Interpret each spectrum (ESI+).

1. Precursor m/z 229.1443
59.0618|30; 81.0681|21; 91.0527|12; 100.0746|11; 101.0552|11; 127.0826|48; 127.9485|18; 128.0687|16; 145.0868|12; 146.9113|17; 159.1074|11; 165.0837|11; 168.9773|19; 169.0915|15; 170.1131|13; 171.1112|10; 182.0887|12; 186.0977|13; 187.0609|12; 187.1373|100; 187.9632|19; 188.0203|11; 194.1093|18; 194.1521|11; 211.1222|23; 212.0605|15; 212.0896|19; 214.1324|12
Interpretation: Unassigned. Eluted at 0.1 min.

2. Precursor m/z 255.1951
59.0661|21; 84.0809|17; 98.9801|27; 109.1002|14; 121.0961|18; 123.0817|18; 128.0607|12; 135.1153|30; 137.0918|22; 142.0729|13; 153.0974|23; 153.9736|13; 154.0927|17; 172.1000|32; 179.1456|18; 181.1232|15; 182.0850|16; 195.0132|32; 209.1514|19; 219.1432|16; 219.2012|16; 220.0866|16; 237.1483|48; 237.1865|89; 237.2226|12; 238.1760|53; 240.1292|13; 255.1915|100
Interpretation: No confident match or formula. Eluted at 0.6 min.

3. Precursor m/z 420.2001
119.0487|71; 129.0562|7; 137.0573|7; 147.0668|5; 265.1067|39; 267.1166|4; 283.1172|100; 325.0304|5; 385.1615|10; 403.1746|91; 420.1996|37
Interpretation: Ranked ion formulas (unconfirmed): C22H30NO7+, score 0.69. Top candidate: [M+NH4]+ of C22H26O7. Assuming C22H30NO7+: peaks explained: 403.1746 C22H27O7+, 385.1615 C22H25O6+, 283.1172 C14H19O6+, 265.1067 C14H17O5+, 119.0487 C8H7O+. Precursor loses NH3 to 403.1746, H2O + NH3 to 385.1615. Eluted at 0.6 min.

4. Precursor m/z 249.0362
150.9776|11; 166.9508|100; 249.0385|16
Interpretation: Likely inorganic or metal-containing ion. Eluted at 0.4 min.

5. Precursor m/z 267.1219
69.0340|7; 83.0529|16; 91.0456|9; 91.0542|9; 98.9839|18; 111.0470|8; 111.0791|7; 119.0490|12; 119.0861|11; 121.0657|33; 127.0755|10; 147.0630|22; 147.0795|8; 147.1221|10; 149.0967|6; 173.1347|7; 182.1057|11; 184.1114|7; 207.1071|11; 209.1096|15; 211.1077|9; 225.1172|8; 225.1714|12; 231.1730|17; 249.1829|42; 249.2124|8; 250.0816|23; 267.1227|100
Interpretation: Fragments with one fitting formula: 149.0967 C10H13O+, 121.0657 C8H9O+, 119.0861 C9H11+, 91.0542 C7H7+, 69.0340 C4H5O+. Often a marker: 91.0542 (benzyl or tropylium); isomers are possible. Eluted at 0.6 min.

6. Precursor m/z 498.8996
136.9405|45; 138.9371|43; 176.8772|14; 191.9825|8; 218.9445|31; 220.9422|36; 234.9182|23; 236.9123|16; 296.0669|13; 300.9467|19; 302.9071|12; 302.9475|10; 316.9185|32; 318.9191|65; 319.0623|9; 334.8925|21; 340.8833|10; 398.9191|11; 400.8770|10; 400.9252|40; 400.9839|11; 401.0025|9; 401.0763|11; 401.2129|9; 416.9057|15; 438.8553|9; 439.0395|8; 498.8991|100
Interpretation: Likely inorganic or metal-containing ion. Eluted at 0.4 min.

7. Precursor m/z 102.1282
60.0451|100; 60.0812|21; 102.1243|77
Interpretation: Precursor loses C3H6 to 60.0812. Fragments with one fitting formula: 60.0812 C3H10N+. Eluted at 0.1 min.

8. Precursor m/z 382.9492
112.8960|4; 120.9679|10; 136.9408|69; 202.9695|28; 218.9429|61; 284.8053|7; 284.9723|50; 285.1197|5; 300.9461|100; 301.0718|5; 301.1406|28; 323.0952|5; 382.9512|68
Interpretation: Likely inorganic or metal-containing ion. Eluted at 0.4 min.

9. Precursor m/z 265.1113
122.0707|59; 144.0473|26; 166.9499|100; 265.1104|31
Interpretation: The ion is C12H17N4OS+. Eluted at 0.4 min.

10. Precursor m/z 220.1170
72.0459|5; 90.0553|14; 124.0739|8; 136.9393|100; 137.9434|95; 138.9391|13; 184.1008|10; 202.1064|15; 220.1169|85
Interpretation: The ion is C9H18NO5+. Much of the strong signal is not assigned to this ion. Eluted at 0.4 min.

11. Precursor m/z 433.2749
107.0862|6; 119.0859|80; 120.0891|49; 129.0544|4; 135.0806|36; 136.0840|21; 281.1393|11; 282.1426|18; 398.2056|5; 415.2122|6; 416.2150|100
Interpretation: Fragments with one fitting formula: 119.0859 C9H11+, 107.0862 C8H11+. Eluted at 0.7 min.

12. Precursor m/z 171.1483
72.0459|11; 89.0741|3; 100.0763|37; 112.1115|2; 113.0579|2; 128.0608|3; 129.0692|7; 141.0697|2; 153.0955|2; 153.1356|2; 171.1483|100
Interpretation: Best ion formula, uncertain: C9H19N2O+. This ion alone may not settle the call. Eluted at 0.5 min.
Peaks:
- 100.0763 C5H10NO+ (loss of C4H9N)
- 112.1115 C7H14N+ (loss of C2H5NO)
- 171.1483 C9H19N2O+ precursor

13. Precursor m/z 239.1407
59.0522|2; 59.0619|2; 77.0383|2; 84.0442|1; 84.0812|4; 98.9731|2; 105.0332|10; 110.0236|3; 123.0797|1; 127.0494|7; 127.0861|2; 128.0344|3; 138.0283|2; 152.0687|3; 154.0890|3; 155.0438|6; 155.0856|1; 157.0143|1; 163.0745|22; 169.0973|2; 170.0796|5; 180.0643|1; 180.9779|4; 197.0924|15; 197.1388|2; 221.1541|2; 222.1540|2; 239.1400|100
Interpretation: Fragments with one fitting formula: 128.0344 C5H6NO3+, 110.0236 C5H4NO2+, 84.0812 C5H10N+, 84.0442 C4H6NO+, 77.0383 C6H5+. Often a marker: 84.0812 (lysine or pipecolate immonium); isomers are possible. Eluted at 0.3 min.

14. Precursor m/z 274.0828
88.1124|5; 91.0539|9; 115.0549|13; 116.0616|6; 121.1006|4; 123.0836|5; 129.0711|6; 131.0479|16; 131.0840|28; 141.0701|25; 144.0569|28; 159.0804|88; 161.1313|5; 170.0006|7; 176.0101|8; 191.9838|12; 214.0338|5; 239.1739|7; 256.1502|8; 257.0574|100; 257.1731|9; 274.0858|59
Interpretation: Ranked ion formulas (unconfirmed): C11H17NO5P+, score 0.63. Assuming C11H17NO5P+: main product ions: 257.0574 C11H14O5P+, 176.0101 C5H7NO4P+, 170.0006 C6H5NO3P+, 141.0701 C11H9+, 131.0479 C9H7O+, 121.1006 C9H13+, 115.0549 C9H7+, 91.0539 C7H7+, 88.1124 C5H14N+. Precursor loses NH3 to 257.0574. Eluted at 0.5 min.

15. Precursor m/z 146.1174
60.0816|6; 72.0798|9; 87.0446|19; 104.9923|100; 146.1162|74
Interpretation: The ion is C7H16NO2+. Much of the strong signal is not assigned to this ion. Eluted at 0.4 min.

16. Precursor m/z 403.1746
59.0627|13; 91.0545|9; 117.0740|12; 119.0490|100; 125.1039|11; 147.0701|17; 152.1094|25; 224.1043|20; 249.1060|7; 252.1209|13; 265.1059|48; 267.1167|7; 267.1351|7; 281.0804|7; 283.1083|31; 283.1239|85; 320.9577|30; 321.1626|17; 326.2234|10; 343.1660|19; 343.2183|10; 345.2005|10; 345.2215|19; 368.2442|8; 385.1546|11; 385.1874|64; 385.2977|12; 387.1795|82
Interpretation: Best ion formula, uncertain: C22H27O7+. This scan alone may not settle the call. Eluted at 0.6 min.

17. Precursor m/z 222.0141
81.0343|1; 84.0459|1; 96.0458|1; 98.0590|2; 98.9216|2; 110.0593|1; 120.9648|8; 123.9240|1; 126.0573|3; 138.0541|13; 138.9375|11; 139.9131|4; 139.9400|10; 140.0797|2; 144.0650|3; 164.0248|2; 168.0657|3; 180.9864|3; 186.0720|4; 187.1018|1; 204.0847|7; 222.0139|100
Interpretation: Unassigned. Eluted at 0.4 min.

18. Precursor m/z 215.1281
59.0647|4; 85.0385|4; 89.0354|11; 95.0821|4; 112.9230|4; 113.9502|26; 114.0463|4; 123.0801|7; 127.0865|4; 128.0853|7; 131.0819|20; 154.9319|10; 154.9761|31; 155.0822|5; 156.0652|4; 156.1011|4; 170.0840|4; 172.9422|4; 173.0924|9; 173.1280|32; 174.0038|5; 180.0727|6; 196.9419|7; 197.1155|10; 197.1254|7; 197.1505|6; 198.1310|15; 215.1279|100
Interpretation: Best ion formula, uncertain: C11H19O4+. This spectrum alone may not be enough to confirm it. Much of the strong signal is not assigned to this ion. Eluted at 0.1 min.

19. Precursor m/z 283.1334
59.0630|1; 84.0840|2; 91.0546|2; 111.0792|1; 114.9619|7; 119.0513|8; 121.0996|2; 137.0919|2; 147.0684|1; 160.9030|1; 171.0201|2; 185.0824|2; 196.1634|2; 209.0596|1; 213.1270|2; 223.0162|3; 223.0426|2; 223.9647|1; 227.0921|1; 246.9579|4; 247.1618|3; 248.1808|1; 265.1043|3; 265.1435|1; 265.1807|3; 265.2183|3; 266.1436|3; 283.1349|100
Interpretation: Fragments with one fitting formula: 91.0546 C7H7+. Often a marker: 91.0546 (benzyl or tropylium); isomers are possible. Eluted at 0.5 min.

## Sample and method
Sample origin: Homo sapiens
Study design: Huh-7 (HuH-7 Lok) hepatoma cells with stable overexpression or shRNA knockdown of NAFLD-associated genes (GCKR, PPP1R3B, TM6SF2) were lipid-starved and loaded with oleic acid. Untargeted lipidomics compares each modified line with its vector or non-targeting control.
Sample metadata: medium: delipidated serum DMEM; genotype: empty vector control; time: 24 h; method: positive mode QTOF lipidomics; material: cultured hepatoma cells; strain: HuH-7 Lok; treatment: oleic acid 200 uM
Title: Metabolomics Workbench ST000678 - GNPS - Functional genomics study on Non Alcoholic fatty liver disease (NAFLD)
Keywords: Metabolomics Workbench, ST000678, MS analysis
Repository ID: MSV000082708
